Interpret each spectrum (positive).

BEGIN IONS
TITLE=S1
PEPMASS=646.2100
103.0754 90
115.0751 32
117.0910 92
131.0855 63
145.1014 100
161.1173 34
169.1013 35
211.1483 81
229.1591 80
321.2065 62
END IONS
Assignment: Ranked ion formulas (unconfirmed): C24H41NO17P+ 0.20. Fragments with one fitting formula: 169.1013 C13H13+, 161.1173 C8H17O3+, 145.1014 C11H13+, 131.0855 C10H11+, 117.0910 C6H13O2+, 103.0754 C5H11O2+. Retention time: 8.3 min.

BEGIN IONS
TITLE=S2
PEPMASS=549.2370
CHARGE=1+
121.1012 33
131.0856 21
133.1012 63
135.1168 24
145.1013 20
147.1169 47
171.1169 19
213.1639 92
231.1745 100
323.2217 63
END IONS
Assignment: Tentatively the lipid SQMG 16:4 (C25H40O11S, [M+H]+). Retention time: 8.4 min.
Peak assignments: 121.1012 C9H13+ | 131.0856 C10H11+ | 133.1012 C10H13+ | 135.1168 C10H15+ | 145.1013 C11H13+ | 147.1169 C11H15+ | 171.1169 C13H15+ | 213.1639 C16H21+ | 231.1745 C16H23O+ | 323.2217 C19H31O4+

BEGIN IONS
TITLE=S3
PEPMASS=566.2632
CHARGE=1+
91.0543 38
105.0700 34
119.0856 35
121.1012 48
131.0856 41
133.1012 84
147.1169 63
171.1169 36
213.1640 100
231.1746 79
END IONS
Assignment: Tentatively the lipid SQMG 16:4 (C25H40O11S, [M+NH4]+). Retention time: 8.4 min.
Peak assignments: 91.0543 C7H7+ | 105.0700 C8H9+ | 119.0856 C9H11+ | 121.1012 C9H13+ | 131.0856 C10H11+ | 133.1012 C10H13+ | 147.1169 C11H15+ | 171.1169 C13H15+ | 213.1640 C16H21+ | 231.1746 C16H23O+

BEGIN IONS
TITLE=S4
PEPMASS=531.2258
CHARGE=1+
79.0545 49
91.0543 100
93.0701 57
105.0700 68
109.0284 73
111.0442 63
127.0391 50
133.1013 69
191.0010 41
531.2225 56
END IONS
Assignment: Ranked ion formulas (unconfirmed): C25H39O10S+ 0.69. The first would be C25H38O10S as [M+H]+. If C25H39O10S+: fragment formulas: 191.0010 C6H7O5S+, 133.1013 C10H13+, 127.0391 C6H7O3+, 111.0442 C6H7O2+, 109.0284 C6H5O2+, 105.0700 C8H9+, 93.0701 C7H9+, 91.0543 C7H7+, 79.0545 C6H7+. Retention time: 8.5 min.

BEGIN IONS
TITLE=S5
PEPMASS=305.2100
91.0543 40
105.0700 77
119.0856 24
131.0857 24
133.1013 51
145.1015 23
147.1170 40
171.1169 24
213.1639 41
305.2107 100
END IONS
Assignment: Tentatively the lipid MG 16:4 (C19H30O4, [M+H-H2O]+). Retention time: 8.6 min.
Peak assignments: 91.0543 C7H7+ | 105.0700 C8H9+ | 119.0856 C9H11+ | 131.0857 C10H11+ | 133.1013 C10H13+ | 145.1015 C11H13+ | 147.1170 C11H15+ | 171.1169 C13H15+ | 213.1639 C16H21+ (C3H8O3 lost) | 305.2107 C19H29O3+ precursor

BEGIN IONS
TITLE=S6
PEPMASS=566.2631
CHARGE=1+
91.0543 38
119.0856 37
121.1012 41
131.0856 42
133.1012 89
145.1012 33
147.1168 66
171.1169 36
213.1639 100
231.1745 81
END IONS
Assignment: Tentatively the lipid SQMG 16:4 (C25H40O11S, [M+NH4]+). Retention time: 8.6 min.
Peak assignments: 91.0543 C7H7+ | 119.0856 C9H11+ | 121.1012 C9H13+ | 131.0856 C10H11+ | 133.1012 C10H13+ | 145.1012 C11H13+ | 147.1168 C11H15+ | 171.1169 C13H15+ | 213.1639 C16H21+ | 231.1745 C16H23O+

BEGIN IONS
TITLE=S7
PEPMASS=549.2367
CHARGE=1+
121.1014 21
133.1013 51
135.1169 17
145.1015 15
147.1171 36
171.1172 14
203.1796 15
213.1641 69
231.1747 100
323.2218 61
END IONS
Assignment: Tentatively the lipid SQMG 16:4 (C25H40O11S, [M+H]+). Retention time: 8.7 min.
Peak assignments: 121.1014 C9H13+ | 133.1013 C10H13+ | 135.1169 C10H15+ | 145.1015 C11H13+ | 147.1171 C11H15+ | 171.1172 C13H15+ | 203.1796 C15H23+ | 213.1641 C16H21+ | 231.1747 C16H23O+ | 323.2218 C19H31O4+

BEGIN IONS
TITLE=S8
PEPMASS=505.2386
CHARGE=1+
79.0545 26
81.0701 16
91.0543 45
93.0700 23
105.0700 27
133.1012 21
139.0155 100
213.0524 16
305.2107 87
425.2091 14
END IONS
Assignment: Fragments with one fitting formula: 133.1012 C10H13+, 105.0700 C8H9+, 93.0700 C7H9+, 91.0543 C7H7+, 81.0701 C6H9+, 79.0545 C6H7+. Possible markers: 91.0543 (benzyl or tropylium). Retention time: 8.7 min.

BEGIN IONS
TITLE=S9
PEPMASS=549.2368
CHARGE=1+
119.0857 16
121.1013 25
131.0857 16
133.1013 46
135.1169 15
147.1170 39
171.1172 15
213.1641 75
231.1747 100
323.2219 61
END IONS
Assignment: Tentatively the lipid SQMG 16:4 (C25H40O11S, [M+H]+). Retention time: 8.8 min.
Peak assignments: 119.0857 C9H11+ | 121.1013 C9H13+ | 131.0857 C10H11+ | 133.1013 C10H13+ | 135.1169 C10H15+ | 147.1170 C11H15+ | 171.1172 C13H15+ | 213.1641 C16H21+ | 231.1747 C16H23O+ | 323.2219 C19H31O4+

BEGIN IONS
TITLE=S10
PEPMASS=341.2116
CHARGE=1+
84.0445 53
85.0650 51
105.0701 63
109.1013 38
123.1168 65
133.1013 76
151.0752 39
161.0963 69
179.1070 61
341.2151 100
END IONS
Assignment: Tentative composition C22H29O3+. A better scan would help confirm this. Retention time: 8.8 min.
Peak assignments: 85.0650 C5H9O+ | 105.0701 C8H9+ | 109.1013 C8H13+ | 123.1168 C9H15+ | 133.1013 C10H13+ | 151.0752 C9H11O2+ | 161.0963 C11H13O+ | 179.1070 C11H15O2+ | 341.2151 C22H29O3+ precursor

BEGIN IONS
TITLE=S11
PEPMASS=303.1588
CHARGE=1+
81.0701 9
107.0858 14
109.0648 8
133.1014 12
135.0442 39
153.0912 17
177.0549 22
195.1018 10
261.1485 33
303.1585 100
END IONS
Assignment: Tentative composition C18H23O4+. Retention time: 8.8 min.
Peak assignments: 81.0701 C6H9+ | 107.0858 C8H11+ | 109.0648 C7H9O+ | 133.1014 C10H13+ | 135.0442 C8H7O2+ | 153.0912 C9H13O2+ | 177.0549 C10H9O3+ | 195.1018 C11H15O3+ | 261.1485 C16H21O3+ (C2H2O lost) | 303.1585 C18H23O4+ precursor

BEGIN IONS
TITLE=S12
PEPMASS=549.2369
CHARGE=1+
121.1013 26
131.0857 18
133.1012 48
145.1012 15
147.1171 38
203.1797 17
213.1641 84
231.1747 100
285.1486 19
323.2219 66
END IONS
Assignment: Tentatively the lipid SQMG 16:4 (C25H40O11S, [M+H]+). Retention time: 8.9 min.
Peak assignments: 121.1013 C9H13+ | 131.0857 C10H11+ | 133.1012 C10H13+ | 145.1012 C11H13+ | 147.1171 C11H15+ | 203.1797 C15H23+ | 213.1641 C16H21+ | 231.1747 C16H23O+ | 285.1486 C18H21O3+ | 323.2219 C19H31O4+

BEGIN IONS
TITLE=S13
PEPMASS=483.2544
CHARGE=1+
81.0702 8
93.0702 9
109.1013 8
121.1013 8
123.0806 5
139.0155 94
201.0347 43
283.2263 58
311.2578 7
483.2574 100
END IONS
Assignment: Fragments with one fitting formula: 123.0806 C8H11O+, 121.1013 C9H13+, 109.1013 C8H13+, 93.0702 C7H9+, 81.0702 C6H9+. Retention time: 9.1 min.

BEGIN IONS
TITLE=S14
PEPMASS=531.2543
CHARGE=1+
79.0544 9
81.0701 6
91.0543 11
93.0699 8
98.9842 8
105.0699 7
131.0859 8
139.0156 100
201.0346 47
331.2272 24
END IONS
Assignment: Ranked ion formulas (unconfirmed): C26H44O7PS+ 0.09. Fragments with one fitting formula: 131.0859 C10H11+, 105.0699 C8H9+, 93.0699 C7H9+, 91.0543 C7H7+, 81.0701 C6H9+, 79.0544 C6H7+. Retention time: 9.1 min.

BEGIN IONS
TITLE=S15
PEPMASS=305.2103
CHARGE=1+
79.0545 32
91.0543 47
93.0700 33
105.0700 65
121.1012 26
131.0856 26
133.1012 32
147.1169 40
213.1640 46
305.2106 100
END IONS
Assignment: Tentatively the lipid MG 16:4 (C19H30O4, [M+H-H2O]+). Retention time: 9.2 min.
Peak assignments: 79.0545 C6H7+ | 91.0543 C7H7+ | 93.0700 C7H9+ | 105.0700 C8H9+ | 121.1012 C9H13+ | 131.0856 C10H11+ | 133.1012 C10H13+ | 147.1169 C11H15+ | 213.1640 C16H21+ (C3H8O3 lost) | 305.2106 C19H29O3+ precursor

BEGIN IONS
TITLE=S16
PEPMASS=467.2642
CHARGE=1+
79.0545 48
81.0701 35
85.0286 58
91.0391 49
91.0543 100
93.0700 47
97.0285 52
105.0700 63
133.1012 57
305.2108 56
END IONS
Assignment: Likely the lipid MGMG 16:4 (C25H40O9, [M+H-H2O]+). Retention time: 9.3 min.
Peak assignments: 79.0545 C6H7+ | 81.0701 C6H9+ | 85.0286 C4H5O2+ | 91.0391 C3H7O3+ | 91.0543 C7H7+ | 93.0700 C7H9+ | 97.0285 C5H5O2+ | 105.0700 C8H9+ | 133.1012 C10H13+ | 305.2108 C19H29O3+

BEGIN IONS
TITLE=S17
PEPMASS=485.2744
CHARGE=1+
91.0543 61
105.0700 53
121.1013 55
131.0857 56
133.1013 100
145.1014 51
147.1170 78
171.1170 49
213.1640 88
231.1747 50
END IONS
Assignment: Tentatively the lipid MGMG 16:4 (C25H40O9, [M+H]+). Retention time: 9.3 min.
Peak assignments: 91.0543 C7H7+ | 105.0700 C8H9+ | 121.1013 C9H13+ | 131.0857 C10H11+ | 133.1013 C10H13+ | 145.1014 C11H13+ | 147.1170 C11H15+ | 171.1170 C13H15+ | 213.1640 C16H21+ | 231.1747 C16H23O+

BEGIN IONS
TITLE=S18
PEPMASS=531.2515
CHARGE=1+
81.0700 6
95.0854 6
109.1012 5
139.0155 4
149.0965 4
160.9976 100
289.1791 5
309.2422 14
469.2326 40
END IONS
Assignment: Fragments with one fitting formula: 95.0854 C7H11+, 81.0700 C6H9+. Retention time: 9.4 min.

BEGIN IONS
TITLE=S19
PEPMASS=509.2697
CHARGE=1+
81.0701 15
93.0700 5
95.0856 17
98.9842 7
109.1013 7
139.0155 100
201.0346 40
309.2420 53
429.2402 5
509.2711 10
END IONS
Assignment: Fragments with one fitting formula: 109.1013 C8H13+, 95.0856 C7H11+, 93.0700 C7H9+, 81.0701 C6H9+. Retention time: 9.5 min.

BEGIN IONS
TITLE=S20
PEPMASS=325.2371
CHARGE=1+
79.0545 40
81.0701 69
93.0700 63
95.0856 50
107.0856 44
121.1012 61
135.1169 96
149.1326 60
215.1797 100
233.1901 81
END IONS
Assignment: Likely the lipid MG 16:3 (C19H32O4, [M+H]+). Retention time: 9.5 min.
Peak assignments: 79.0545 C6H7+ | 81.0701 C6H9+ | 93.0700 C7H9+ | 95.0856 C7H11+ | 107.0856 C8H11+ | 121.1012 C9H13+ | 135.1169 C10H15+ | 149.1326 C11H17+ | 215.1797 C16H23+ | 233.1901 C16H25O+ (C3H8O3 lost)

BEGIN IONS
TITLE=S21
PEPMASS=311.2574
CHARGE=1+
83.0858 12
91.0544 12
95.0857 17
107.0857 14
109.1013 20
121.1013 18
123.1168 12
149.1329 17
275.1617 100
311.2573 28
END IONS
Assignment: Tentative composition C19H35O3+. Retention time: 9.6 min.
Peak assignments: 83.0858 C6H11+ | 91.0544 C7H7+ | 95.0857 C7H11+ | 107.0857 C8H11+ | 109.1013 C8H13+ | 121.1013 C9H13+ | 123.1168 C9H15+ | 149.1329 C11H17+ | 311.2573 C19H35O3+ precursor

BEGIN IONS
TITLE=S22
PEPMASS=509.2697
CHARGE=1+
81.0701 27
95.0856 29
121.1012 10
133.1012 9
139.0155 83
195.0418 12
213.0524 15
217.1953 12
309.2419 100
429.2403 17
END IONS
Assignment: Fragments with one fitting formula: 133.1012 C10H13+, 121.1012 C9H13+, 95.0856 C7H11+, 81.0701 C6H9+. Retention time: 9.6 min.

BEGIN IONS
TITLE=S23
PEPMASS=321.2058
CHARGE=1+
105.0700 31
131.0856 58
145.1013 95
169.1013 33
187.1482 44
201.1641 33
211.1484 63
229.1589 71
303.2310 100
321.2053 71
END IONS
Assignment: Likely formula C19H28O4 ([M+H]+, ion C19H29O4+). Retention time: 9.6 min.
Peak assignments: 105.0700 C8H9+ | 131.0856 C10H11+ | 145.1013 C11H13+ | 169.1013 C13H13+ | 187.1482 C14H19+ | 201.1641 C15H21+ | 211.1484 C16H19+ | 229.1589 C16H21O+ (C3H8O3 lost) | 321.2053 C19H29O4+ precursor

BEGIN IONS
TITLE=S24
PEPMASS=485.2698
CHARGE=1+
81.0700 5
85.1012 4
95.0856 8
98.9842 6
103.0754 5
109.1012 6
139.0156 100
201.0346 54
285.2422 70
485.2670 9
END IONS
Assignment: Fragments with one fitting formula: 109.1012 C8H13+, 95.0856 C7H11+. Retention time: 9.6 min.

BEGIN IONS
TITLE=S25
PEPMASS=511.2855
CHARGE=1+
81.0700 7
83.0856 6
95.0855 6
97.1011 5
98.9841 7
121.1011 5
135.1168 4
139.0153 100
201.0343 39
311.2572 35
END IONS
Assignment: Fragments with one fitting formula: 121.1011 C9H13+, 95.0855 C7H11+, 83.0856 C6H11+, 81.0700 C6H9+. Retention time: 9.7 min.

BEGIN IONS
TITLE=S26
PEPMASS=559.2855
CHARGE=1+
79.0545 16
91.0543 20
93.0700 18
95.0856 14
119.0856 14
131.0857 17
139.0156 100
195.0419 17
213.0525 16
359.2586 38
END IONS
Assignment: Tentative composition C28H48O7PS+. Retention time: 9.8 min.
Peak assignments: 79.0545 C6H7+ | 91.0543 C7H7+ | 93.0700 C7H9+ | 95.0856 C7H11+ | 119.0856 C9H11+ | 131.0857 C10H11+ | 139.0156 C3H8O4P+ | 195.0419 C6H12O5P+ | 213.0525 C6H14O6P+ | 359.2586 C23H35O3+

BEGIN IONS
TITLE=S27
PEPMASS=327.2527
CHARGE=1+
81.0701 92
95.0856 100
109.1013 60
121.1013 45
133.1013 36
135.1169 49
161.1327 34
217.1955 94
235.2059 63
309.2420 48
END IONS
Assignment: Tentatively the lipid MG 16:2 (C19H34O4, [M+H]+). Retention time: 9.8 min.
Peak assignments: 81.0701 C6H9+ | 95.0856 C7H11+ | 109.1013 C8H13+ | 121.1013 C9H13+ | 133.1013 C10H13+ | 135.1169 C10H15+ | 161.1327 C12H17+ | 217.1955 C16H25+ | 235.2059 C16H27O+ (C3H8O3 lost) | 309.2420 C19H33O3+ (H2O lost)

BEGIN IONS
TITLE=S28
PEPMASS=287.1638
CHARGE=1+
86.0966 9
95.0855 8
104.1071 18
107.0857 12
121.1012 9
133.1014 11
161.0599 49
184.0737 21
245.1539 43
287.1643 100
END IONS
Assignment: Neutral losses: C2H2O to 245.1539. Fragments with one fitting formula: 133.1014 C10H13+, 121.1012 C9H13+, 107.0857 C8H11+, 104.1071 C5H14NO+, 95.0855 C7H11+, 86.0966 C5H12N+. Possible markers: 104.1071 (choline). Retention time: 9.8 min.

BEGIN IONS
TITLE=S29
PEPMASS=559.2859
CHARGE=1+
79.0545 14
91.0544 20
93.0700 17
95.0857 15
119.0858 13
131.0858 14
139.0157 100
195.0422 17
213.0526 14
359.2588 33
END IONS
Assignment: Tentative composition C28H48O7PS+. Retention time: 9.9 min.
Peak assignments: 79.0545 C6H7+ | 91.0544 C7H7+ | 93.0700 C7H9+ | 95.0857 C7H11+ | 119.0858 C9H11+ | 131.0858 C10H11+ | 139.0157 C3H8O4P+ | 195.0422 C6H12O5P+ | 213.0526 C6H14O6P+ | 359.2588 C23H35O3+

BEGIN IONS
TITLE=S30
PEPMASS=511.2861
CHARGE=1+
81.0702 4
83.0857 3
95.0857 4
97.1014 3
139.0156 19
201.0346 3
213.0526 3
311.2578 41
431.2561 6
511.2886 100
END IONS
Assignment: Fragments with one fitting formula: 97.1014 C7H13+, 95.0857 C7H11+, 83.0857 C6H11+, 81.0702 C6H9+. Retention time: 9.9 min.

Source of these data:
Source: Pseudo-nitzschia galaxiae
MS platform: Q-Exactive
Study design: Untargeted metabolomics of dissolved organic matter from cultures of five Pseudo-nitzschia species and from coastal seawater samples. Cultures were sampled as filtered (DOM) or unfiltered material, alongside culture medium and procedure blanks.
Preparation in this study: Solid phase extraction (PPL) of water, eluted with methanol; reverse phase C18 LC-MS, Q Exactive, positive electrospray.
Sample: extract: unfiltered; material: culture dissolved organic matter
Study: Pseudonitzschia Metabolomes
Tags: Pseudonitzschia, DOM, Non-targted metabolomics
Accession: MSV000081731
